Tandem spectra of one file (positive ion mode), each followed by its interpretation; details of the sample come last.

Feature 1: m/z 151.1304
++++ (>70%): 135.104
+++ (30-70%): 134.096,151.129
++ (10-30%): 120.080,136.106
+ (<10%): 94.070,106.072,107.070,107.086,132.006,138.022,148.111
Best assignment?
Fragments with one fitting formula: 107.070 C4H11O3+. Elutes at 11.4 min.

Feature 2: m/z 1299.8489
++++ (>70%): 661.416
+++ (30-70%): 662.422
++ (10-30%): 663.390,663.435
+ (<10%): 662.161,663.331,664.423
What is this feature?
Best ion formula, uncertain: C66H116N8NaO16+. This ion alone may not settle the call. Much of the strong signal is not assigned to this ion. Elutes at 12.0 min.

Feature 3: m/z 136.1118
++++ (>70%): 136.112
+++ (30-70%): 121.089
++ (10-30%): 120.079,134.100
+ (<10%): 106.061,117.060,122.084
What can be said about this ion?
Ranked ion formulas (unconfirmed): C9H14N+ (score 0.67, explains 49%). If right, neutral C9H13N, [M+H]+. Elutes at 12.1 min.

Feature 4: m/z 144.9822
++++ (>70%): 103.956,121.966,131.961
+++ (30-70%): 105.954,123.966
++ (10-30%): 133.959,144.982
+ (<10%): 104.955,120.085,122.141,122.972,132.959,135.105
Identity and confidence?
Reads as inorganic or metal-containing ion. Elutes at 9.7 min.

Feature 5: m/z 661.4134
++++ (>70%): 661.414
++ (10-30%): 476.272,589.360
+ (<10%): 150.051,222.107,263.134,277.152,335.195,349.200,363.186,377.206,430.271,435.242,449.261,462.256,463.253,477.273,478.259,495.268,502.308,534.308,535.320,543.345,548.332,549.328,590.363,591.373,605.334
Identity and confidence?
C33H58N4NaO8+; most likely C33H58N4O8 as [M+Na]+. No structure assigned. Elutes at 9.4 min.
Assigned peaks: 222.107: C7H16N3O5+; 478.259: C24H36N3O7+; 661.414: precursor
Candidates for C33H58N4O8 [M+Na]+, with the chance of each: CC(C)CC1NC(=O)C(C(C)C)NC(=O)CC(C)COC(=O)C(CC(C)C)N(C)C(=O)C(C(C)C)NC(=O)C(C(C)C)OC1=O (0.07); Sporidesmolide-I, CC(C)CC1N=C(O)C(C(C)C)N=C(O)C(C(C)C)OC(=O)C(CC(C)C)N(C)C(=O)C(C(C)C)N=C(O)C(C(C)C)OC1=O (0.05); not listed (0.88)

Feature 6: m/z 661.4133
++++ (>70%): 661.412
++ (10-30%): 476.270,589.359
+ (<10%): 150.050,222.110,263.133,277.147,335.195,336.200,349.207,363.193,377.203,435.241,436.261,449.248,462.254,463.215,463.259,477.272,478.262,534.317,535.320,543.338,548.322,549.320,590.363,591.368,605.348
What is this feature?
C33H58N4NaO8+; most likely C33H58N4O8 as [M+Na]+. No structure assigned. Elutes at 8.3 min.
Assigned peaks: 150.050: C3H8N3O4+; 462.254: C22H37N3NaO6+; 463.215: C20H32N4NaO7+; 605.348: C29H50N4NaO8+; 661.412: precursor
Candidates for C33H58N4O8 [M+Na]+, with the chance of each: CC(C)CC1NC(=O)C(C(C)C)NC(=O)CC(C)COC(=O)C(CC(C)C)N(C)C(=O)C(C(C)C)NC(=O)C(C(C)C)OC1=O (0.07); Sporidesmolide-I, CC(C)CC1N=C(O)C(C(C)C)N=C(O)C(C(C)C)OC(=O)C(CC(C)C)N(C)C(=O)C(C(C)C)N=C(O)C(C(C)C)OC1=O (0.05); not listed (0.88)

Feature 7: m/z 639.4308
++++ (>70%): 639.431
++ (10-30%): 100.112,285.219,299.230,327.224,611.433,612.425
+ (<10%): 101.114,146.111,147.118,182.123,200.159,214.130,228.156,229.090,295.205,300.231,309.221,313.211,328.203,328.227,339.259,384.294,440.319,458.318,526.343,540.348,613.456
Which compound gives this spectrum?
Best ion formula, uncertain: C33H59N4O8+. Elutes at 12.1 min.
Assigned peaks: 100.112: C6H14N+; 147.118: C11H15+; 295.205: C21H27O+; 299.230: C16H31N2O3+; 309.221: C22H29O+; 327.224: C12H31N4O6+; 339.259: C14H35N4O5+; 440.319: C21H46NO8+; 526.343: C27H48N3O7+; 611.433: C32H59N4O7+; 612.425: C32H58N3O8+; 639.431: precursor
Candidates for C33H58N4O8 [M+H]+, with the chance of each: CC(C)CC1NC(=O)C(C(C)C)NC(=O)CC(C)COC(=O)C(CC(C)C)N(C)C(=O)C(C(C)C)NC(=O)C(C(C)C)OC1=O (0.38); Sporidesmolide-I, CC(C)CC1N=C(O)C(C(C)C)N=C(O)C(C(C)C)OC(=O)C(CC(C)C)N(C)C(=O)C(C(C)C)N=C(O)C(C(C)C)OC1=O (0.13); not listed (0.49)

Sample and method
Organism listed for the study: Fungi
Instrument: maXis
Study design: A collection of fungal isolates from varied environments profiled by LC-MS on a maXis instrument for the GNPS platform.
Method: maXis
Title: Fungi Collection
Keywords: Fungi
